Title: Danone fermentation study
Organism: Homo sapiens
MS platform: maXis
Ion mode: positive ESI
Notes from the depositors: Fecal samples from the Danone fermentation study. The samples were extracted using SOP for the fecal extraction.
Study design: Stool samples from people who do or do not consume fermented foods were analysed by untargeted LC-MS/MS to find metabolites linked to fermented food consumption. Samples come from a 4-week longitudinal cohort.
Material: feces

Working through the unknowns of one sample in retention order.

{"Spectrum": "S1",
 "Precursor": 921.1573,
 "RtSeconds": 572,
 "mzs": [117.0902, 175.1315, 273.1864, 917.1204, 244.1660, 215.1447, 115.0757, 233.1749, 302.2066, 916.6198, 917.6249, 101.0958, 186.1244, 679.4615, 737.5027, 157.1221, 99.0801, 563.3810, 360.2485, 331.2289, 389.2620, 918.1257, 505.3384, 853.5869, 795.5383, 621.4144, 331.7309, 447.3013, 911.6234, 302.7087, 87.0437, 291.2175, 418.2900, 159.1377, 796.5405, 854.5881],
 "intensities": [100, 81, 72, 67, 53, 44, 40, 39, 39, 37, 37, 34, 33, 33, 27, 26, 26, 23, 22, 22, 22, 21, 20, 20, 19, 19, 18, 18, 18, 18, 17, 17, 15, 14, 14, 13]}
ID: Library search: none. Formula: undetermined. By mass alone: 115.0757 C6H11O2+, 87.0437 C4H7O2+.

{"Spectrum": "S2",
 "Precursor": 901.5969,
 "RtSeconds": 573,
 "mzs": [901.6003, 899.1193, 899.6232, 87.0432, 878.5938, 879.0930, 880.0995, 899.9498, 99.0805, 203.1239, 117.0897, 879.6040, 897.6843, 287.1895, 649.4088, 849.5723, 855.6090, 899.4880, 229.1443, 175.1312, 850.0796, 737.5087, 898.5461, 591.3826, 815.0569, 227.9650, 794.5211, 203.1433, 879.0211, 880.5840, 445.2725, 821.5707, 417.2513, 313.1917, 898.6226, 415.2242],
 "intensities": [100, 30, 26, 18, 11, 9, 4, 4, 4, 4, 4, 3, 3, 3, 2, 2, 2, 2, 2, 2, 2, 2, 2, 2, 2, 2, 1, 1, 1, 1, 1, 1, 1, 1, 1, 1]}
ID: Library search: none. Formula: undetermined. By mass alone: 99.0805 C6H11O+, 87.0432 C4H7O2+.

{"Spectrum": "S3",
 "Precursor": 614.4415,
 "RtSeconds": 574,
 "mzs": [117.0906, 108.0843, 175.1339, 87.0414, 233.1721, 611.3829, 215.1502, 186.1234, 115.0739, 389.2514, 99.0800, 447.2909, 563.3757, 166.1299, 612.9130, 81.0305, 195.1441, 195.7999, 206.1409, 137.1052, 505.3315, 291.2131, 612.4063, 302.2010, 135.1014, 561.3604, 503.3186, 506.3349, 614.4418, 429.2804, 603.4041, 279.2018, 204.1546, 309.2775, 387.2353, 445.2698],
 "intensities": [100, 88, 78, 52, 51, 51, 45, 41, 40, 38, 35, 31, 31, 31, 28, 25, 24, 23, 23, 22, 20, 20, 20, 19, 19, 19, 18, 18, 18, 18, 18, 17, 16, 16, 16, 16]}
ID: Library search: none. Formula: undetermined. By mass alone: 135.1014 C6H15O3+.

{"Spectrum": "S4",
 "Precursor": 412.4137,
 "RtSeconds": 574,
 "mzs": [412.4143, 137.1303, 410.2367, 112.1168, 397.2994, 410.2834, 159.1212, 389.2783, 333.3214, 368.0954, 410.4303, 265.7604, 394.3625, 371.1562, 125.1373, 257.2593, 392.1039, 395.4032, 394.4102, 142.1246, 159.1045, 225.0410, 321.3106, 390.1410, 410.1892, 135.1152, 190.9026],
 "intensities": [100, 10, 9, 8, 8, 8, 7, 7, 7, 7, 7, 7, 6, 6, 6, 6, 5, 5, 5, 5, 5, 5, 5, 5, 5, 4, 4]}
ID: Composition C26H54NO2+; not identified further. A better scan would help confirm this.

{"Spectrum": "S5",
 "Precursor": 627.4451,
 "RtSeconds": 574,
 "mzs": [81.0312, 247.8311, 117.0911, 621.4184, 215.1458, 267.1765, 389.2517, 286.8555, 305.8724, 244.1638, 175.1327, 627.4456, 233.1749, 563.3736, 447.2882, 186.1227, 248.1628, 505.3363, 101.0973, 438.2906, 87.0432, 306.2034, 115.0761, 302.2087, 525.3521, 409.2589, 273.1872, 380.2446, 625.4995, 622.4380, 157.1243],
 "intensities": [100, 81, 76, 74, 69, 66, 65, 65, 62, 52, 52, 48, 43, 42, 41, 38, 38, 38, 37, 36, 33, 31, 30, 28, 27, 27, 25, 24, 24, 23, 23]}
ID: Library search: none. Formula: undetermined. By mass alone: 117.0911 C6H13O2+, 115.0761 C6H11O2+, 87.0432 C4H7O2+.

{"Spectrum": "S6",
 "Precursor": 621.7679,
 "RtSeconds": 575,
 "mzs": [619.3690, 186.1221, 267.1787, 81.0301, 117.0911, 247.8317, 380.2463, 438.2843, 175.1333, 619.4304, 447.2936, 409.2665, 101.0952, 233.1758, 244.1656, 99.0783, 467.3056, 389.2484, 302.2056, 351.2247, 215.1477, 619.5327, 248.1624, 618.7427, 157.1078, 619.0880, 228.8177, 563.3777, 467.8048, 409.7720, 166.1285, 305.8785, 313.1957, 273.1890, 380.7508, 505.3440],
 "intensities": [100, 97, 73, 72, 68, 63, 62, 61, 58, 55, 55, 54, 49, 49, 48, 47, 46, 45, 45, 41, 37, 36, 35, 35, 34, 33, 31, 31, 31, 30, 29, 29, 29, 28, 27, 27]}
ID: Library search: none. Formula: undetermined. By mass alone: 157.1078 C6H13N4O+, 117.0911 C6H13O2+.

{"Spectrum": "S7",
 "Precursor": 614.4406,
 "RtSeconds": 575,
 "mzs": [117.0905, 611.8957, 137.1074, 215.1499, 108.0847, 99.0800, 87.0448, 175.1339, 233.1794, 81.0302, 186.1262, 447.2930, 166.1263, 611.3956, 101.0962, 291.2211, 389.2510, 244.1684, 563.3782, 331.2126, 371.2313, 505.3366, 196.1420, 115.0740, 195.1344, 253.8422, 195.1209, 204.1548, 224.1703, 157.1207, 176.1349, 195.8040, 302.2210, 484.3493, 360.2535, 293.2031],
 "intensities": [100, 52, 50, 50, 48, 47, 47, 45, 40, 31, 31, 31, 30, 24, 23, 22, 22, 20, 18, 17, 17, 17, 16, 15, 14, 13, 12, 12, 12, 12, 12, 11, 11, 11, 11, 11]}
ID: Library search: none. Formula: undetermined. By mass alone: 137.1074 C8H13N2+, 101.0962 C6H13O+, 87.0448 C4H7O2+.

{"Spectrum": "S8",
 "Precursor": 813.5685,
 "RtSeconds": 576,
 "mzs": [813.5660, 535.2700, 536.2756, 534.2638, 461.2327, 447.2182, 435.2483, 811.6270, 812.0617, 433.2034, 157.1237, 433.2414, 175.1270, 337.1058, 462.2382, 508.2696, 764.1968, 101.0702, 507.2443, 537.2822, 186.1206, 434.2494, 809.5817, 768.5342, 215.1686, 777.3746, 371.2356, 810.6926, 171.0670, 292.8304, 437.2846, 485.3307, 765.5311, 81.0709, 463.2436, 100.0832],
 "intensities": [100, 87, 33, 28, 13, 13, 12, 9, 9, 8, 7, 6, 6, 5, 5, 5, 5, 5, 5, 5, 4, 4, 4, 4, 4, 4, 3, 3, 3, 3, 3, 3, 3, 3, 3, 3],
 "label": ["C53H73N4O3+ precursor", "C33H35N4O3+", "", "C33H34N4O3+•", "C30H29N4O+", "C29H27N4O+", "", "", "", "", "", "", "", "", "", "", "", "C4H9N2O+", "", "C33H37N4O3+", "", "C31H32NO+", "", "", "", "", "", "", "", "", "", "", "", "", "", ""]}
ID: [M+H]+ of C53H72N4O3; a weak lead is C=CC1=C(C)C2=NC1=CC1=NC(=CC3=C(C)C4=C(O)CC(=C5NC(=C2)C(C)C5CCC(=O)OCC=C(C)CCCC(C)CCCC(C)CCCC(C)C)C4=N3)C(CC)=C1C or something close to it.
Structure candidates for C53H72N4O3 [M+H]+, most likely first: C=CC1=C(C)C2=NC1=CC1=NC(=CC3=C(C)C4=C(O)CC(=C5NC(=C2)C(C)C5CCC(=O)OCC=C(C)CCCC(C)CCCC(C)CCCC(C)C)C4=N3)C(CC)=C1C: 0.58 | something else: 0.42

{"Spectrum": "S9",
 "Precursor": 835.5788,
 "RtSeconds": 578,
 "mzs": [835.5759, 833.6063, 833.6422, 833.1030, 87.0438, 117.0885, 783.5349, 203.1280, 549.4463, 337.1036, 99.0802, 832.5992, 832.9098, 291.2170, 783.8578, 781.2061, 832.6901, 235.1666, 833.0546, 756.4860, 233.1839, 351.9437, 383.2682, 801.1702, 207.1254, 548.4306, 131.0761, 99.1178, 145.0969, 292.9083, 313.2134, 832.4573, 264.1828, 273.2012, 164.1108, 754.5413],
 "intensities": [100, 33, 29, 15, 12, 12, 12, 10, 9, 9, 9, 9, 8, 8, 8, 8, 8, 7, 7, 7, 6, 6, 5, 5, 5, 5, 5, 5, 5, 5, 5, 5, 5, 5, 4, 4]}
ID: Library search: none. Formula: undetermined. By mass alone: 145.0969 C6H13N2O2+, 87.0438 C4H7O2+.

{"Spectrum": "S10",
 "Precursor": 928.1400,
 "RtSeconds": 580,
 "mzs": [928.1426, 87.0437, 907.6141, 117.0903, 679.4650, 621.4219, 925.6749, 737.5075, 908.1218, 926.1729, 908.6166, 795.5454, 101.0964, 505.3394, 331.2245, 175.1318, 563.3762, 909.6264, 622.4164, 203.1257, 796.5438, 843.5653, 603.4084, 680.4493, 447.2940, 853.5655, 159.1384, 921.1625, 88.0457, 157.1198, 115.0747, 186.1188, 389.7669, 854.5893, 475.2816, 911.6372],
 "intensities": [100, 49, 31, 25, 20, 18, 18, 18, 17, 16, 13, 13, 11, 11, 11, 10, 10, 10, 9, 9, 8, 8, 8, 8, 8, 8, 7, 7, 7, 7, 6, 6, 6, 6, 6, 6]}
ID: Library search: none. Formula: undetermined. By mass alone: 159.1384 C9H19O2+, 101.0964 C6H13O+, 87.0437 C4H7O2+.

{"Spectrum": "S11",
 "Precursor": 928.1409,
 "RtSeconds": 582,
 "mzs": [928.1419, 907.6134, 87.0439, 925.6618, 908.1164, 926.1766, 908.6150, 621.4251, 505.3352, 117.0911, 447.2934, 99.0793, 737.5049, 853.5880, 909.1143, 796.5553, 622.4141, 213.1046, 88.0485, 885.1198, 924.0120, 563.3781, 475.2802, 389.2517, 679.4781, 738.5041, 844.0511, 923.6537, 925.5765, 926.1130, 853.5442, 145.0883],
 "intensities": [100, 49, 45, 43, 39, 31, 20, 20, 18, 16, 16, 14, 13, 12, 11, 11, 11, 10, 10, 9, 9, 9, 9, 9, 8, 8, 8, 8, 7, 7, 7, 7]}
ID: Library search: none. Formula: undetermined. By mass alone: 117.0911 C6H13O2+, 87.0439 C4H7O2+.

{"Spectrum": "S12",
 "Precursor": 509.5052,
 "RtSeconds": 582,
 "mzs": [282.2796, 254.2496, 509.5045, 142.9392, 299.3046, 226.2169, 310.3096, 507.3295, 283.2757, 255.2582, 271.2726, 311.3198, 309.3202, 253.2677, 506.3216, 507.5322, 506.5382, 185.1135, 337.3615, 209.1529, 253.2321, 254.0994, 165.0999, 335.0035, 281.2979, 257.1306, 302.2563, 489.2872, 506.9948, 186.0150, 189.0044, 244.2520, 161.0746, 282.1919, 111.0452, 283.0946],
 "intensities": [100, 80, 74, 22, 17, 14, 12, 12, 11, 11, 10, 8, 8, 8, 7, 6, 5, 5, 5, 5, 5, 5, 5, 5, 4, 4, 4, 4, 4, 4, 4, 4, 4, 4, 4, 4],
 "label": ["C18H36NO+", "", "C32H65N2O2+ precursor", "", "C18H39N2O+", "C14H28NO+", "C20H40NO+", "", "", "", "C16H35N2O+", "", "", "", "", "", "", "", "", "C13H21O2+", "", "", "", "", "", "", "", "", "", "", "", "", "", "", "", ""]}
ID: [M+H]+ of C32H64N2O2; a weak lead is N-[2-(tetradecanoylamino)ethyl]hexadecanamide, CCCCCCCCCCCCCCCC(=O)NCCNC(=O)CCCCCCCCCCCCC or something close to it.
Structure candidates for C32H64N2O2 [M+H]+, most likely first: N-[2-(tetradecanoylamino)ethyl]hexadecanamide, CCCCCCCCCCCCCCCC(=O)NCCNC(=O)CCCCCCCCCCCCC: 0.56 | something else: 0.44

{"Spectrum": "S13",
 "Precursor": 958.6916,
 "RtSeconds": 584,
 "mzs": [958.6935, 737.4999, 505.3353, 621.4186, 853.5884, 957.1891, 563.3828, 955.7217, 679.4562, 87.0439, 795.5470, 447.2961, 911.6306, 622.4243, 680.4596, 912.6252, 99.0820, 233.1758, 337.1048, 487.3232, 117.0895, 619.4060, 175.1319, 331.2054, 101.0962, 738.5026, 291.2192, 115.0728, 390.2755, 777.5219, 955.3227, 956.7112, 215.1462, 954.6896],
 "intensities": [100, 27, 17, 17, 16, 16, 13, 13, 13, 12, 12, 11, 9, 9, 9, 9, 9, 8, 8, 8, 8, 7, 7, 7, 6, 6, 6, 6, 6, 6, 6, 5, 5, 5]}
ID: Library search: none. Formula: undetermined. By mass alone: 101.0962 C6H13O+, 87.0439 C4H7O2+.

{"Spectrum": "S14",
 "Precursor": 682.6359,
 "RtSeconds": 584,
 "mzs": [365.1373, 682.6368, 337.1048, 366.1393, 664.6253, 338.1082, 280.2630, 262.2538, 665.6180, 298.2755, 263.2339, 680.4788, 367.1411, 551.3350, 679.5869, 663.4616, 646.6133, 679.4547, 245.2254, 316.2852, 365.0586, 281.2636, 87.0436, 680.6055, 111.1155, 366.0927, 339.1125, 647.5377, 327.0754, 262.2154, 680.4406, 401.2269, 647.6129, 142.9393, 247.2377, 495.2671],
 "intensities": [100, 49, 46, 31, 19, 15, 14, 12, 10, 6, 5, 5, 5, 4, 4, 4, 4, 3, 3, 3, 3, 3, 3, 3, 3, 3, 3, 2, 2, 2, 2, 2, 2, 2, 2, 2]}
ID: Composition C42H84NO5+; not identified further.

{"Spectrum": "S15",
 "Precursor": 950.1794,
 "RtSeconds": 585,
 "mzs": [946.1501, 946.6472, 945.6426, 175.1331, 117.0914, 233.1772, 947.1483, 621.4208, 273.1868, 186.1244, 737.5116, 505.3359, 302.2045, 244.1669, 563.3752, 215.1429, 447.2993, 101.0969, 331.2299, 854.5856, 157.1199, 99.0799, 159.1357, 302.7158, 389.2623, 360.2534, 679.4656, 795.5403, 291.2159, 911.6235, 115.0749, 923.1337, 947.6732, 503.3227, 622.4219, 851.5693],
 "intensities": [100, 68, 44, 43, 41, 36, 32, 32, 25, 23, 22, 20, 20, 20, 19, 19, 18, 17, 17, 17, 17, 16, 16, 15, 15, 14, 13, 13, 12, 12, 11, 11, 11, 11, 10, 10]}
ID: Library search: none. Formula: undetermined. By mass alone: 117.0914 C6H13O2+, 101.0969 C6H13O+.

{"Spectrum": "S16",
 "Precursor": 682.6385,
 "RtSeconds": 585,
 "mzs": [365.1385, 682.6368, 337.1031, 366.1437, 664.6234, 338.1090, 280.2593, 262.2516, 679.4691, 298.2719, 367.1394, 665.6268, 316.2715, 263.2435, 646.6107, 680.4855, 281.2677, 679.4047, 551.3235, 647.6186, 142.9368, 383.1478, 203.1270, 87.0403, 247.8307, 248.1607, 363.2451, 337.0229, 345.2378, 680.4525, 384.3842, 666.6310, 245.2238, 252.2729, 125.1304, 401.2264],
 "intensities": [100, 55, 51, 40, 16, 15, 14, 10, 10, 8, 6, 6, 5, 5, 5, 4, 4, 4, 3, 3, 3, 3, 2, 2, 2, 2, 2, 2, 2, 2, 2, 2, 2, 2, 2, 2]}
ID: Composition C42H84NO5+; not identified further.
